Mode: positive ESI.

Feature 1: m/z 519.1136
177.0538	5
207.0660	16	C11H11O4+
271.0602	100	C15H11O5+
272.0627	17
Annotation: Likely O=C(O)CC(=O)OCC1OC(Oc2cc(O)c3c(=O)cc(-c4ccc(O)cc4)oc3c2)C(O)C(O)C1O or a close isomer (C24H22O13, [M+H]+). It comes off at 4.2 min.

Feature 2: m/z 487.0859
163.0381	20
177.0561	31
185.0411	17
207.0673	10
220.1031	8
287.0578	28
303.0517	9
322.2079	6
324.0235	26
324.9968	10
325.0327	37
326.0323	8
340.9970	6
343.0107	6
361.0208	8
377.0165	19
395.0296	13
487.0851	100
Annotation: [M+Na]+ of C21H20O12; a weak lead is Hyperoside, O=c1c(OC2OC(CO)C(O)C(O)C2O)c(-c2ccc(O)c(O)c2)oc2cc(O)cc(O)c12 or something close to it. It comes off at 3.8 min.

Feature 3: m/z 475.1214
123.0443	21	C7H7O2+
165.0545	8	C9H9O3+
193.0490	5	C10H9O4+
235.0604	3	C12H11O5+
249.0074	4
267.0199	6
285.0268	7
353.0313	4
355.0785	13	C17H16NaO7+ loss of C4H8O4
369.0979	3	C20H17O7+ loss of CH7NaO4
371.0446	8
377.0571	4
385.0921	6	C20H17O8+ loss of CH7NaO3
389.0535	15
407.0656	5
457.1127	13	C21H22NaO10+ loss of H2O
458.1171	3
475.1221	100	C21H24NaO11+ (precursor)
Annotation: [M+Na]+ of C21H24O11; a weak lead is Aspalathin, O=C(CCc1ccc(O)c(O)c1)c1c(O)cc(O)c(C2OC(CO)C(O)C(O)C2O)c1O or something close to it. It comes off at 3.6 min.
Possible structures for C21H24O11 [M+Na]+ (probability): Aspalathin, O=C(CCc1ccc(O)c(O)c1)c1c(O)cc(O)c(C2OC(CO)C(O)C(O)C2O)c1O: 0.27 | O=C(Cc1ccc(O)c(O)c1)Cc1c(O)cc(O)c(C2OC(CO)C(O)C(O)C2O)c1O: 0.04 | epicatechin 8-C-beta-D-glucopyranoside, OCC1OC(c2c(O)cc(O)c3c2OC(c2ccc(O)c(O)c2)C(O)C3)C(O)C(O)C1O: 0.04 | Catechin 6-C-glucoside, OCC1OC(c2c(O)cc3c(c2O)CC(O)C(c2ccc(O)c(O)c2)O3)C(O)C(O)C1O: 0.04 | not listed: 0.61

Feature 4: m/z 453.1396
123.0443	100	C7H7O2+
124.0474	8
139.0392	7	C7H7O3+
151.0393	7	C8H7O3+
165.0547	19	C9H9O3+
169.0495	4	C8H9O4+
181.0497	7	C9H9O4+
193.0496	15	C10H9O4+
205.0497	13	C11H9O4+
211.0602	9	C10H11O5+
235.0603	10	C12H11O5+
247.0600	8	C13H11O5+
259.0602	5	C14H11O5+ loss of C7H14O6
297.0761	4
303.0862	5	C16H15O6+ loss of C5H10O5
315.0864	5	C17H15O6+ loss of C4H10O5
369.0970	12	C20H17O7+ loss of CH8O4
381.0974	6	C21H17O7+ loss of H8O4
Annotation: Likely Aspalathin, O=C(CCc1ccc(O)c(O)c1)c1c(O)cc(O)c(C2OC(CO)C(O)C(O)C2O)c1O or a close isomer (C21H24O11, [M+H]+). It comes off at 3.6 min.
Possible structures for C21H24O11 [M+H]+ (probability): Aspalathin, O=C(CCc1ccc(O)c(O)c1)c1c(O)cc(O)c(C2OC(CO)C(O)C(O)C2O)c1O: 0.22 | not listed: 0.78

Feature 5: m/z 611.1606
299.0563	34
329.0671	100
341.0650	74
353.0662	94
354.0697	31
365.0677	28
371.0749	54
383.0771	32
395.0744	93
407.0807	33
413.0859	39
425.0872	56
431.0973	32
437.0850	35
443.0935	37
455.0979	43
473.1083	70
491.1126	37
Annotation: Composition C27H31O16+; not identified further. It comes off at 3.2 min.

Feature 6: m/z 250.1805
136.1117	100	C9H14N+ loss of C6H10O2
137.1163	10
166.0854	48	C9H12NO2+ loss of C6H12
168.1003	7
181.1082	18
182.1168	24	C10H16NO2+ loss of C5H8
205.0500	6
250.1801	17	C15H24NO2+ (precursor)
Annotation: Composition C15H24NO2+; not identified further. This scan alone may not settle the call. It comes off at 3.9 min.

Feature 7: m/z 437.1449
107.0496	100	C7H7O+
108.0531	8
151.0390	6	C8H7O3+
181.0498	17	C9H9O4+
193.0499	21	C10H9O4+
205.0497	8	C11H9O4+
207.0656	5	C11H11O4+
211.0602	22	C10H11O5+
235.0602	21	C12H11O5+
247.0601	19	C13H11O5+ loss of C8H14O5
259.0600	10	C14H11O5+ loss of C7H14O5
287.0918	12	C16H15O5+ loss of C5H10O5
299.0912	6	C17H15O5+ loss of C4H10O5
317.1019	8	C17H17O6+ loss of C4H8O4
335.0917	6	C20H15O5+ loss of CH10O5
341.1022	9	C19H17O6+ loss of C2H8O4
353.1024	24	C20H17O6+ loss of CH8O4
365.1029	9	C21H17O6+ loss of H8O4
Annotation: Likely Nothofagin, O=C(CCc1ccc(O)cc1)c1c(O)cc(O)c(C2OC(CO)C(O)C(O)C2O)c1O or a close isomer (C21H24O10, [M+H]+). Class: Linear 1,3-diarylpropanoids. It comes off at 3.9 min.
Possible structures for C21H24O10 [M+H]+ (probability): Nothofagin, O=C(CCc1ccc(O)cc1)c1c(O)cc(O)c(C2OC(CO)C(O)C(O)C2O)c1O: 0.46 | Phloridzin, O=C(CCc1ccc(O)cc1)c1c(O)cc(O)cc1OC1OC(CO)C(O)C(O)C1O: 0.03 | not listed: 0.51

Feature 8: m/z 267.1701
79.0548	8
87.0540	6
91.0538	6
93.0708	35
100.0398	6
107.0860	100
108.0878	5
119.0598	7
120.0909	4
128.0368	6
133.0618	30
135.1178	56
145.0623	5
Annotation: By mass alone: 107.0860 C8H11+, 100.0398 C4H6NO2+, 91.0538 C7H7+, 79.0548 C6H7+. No confident formula. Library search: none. It comes off at 3.5 min.

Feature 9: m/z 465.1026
123.0430	10
151.0373	5
179.0373	17
195.0312	6
229.0481	6
257.0478	6
271.0612	100	C15H11O5+ loss of C6H10O7
272.0621	15
297.0570	6
303.0500	32	C15H11O7+ loss of C6H10O5
311.0553	8	C17H11O6+ loss of C4H10O6
319.0454	23	C15H11O8+ loss of C6H10O4
337.0640	10
429.0752	7
Annotation: Composition C21H21O12+; not identified further. This scan alone may not settle the call. It comes off at 1.8 min.

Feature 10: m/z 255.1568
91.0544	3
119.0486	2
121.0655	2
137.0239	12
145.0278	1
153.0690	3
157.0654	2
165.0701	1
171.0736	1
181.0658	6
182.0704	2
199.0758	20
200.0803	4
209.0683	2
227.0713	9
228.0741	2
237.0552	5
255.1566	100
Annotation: No confident formula. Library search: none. It comes off at 4.4 min.

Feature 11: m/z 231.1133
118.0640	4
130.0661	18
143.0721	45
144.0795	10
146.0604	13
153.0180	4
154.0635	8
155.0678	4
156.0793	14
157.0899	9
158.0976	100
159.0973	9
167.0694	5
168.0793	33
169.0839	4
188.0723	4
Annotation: Composition C13H15N2O2+; not identified further. This scan alone may not settle the call. It comes off at 2.7 min.

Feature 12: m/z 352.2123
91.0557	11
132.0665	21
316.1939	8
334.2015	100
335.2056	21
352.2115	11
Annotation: Precursor loses H2O to 334.2015. Ranked ion formulas (unconfirmed): C19H30NO5+ (score 0.94, explains 41%). The first would be C19H29NO5 as [M+H]+. Under C19H30NO5+: fragments: 334.2015 C19H28NO4+, 132.0665 C5H10NO3+. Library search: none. It comes off at 3.5 min.

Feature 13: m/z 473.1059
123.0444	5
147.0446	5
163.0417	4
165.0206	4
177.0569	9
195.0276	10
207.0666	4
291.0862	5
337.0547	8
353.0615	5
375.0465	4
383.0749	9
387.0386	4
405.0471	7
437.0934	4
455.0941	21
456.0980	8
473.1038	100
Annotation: Composition C21H22NaO11+; not identified further. It comes off at 3.2 min.

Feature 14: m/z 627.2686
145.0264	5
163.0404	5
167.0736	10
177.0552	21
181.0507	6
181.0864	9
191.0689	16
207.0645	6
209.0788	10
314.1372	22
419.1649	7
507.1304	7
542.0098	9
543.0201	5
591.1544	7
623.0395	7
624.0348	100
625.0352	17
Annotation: Ion formula probably C36H39N2O8+. This scan alone may not settle the call. Some main peaks are unassigned, so the spectrum may be mixed. It comes off at 4.5 min.

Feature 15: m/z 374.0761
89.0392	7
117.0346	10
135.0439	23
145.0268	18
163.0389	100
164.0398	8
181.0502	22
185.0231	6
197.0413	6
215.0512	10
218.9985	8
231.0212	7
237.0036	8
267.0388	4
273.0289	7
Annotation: By mass alone: 89.0392 C7H5+. No confident formula. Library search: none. It comes off at 1.0 min.

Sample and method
Source given for the study: food metagenome
Mass spectrometer: maXis
Study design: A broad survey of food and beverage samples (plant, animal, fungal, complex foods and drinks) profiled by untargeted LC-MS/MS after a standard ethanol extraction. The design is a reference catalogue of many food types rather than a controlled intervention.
This injection: material: Tea_herbal; method: C18 reverse phase UHPLC, ESI positive, Bruker maXis impact HD; food category: food_source_plant; setting: solid material, frozen; extract: ethanol-water (19:1)
Project: GFOP - Food - Beverage - Data set 1
Repository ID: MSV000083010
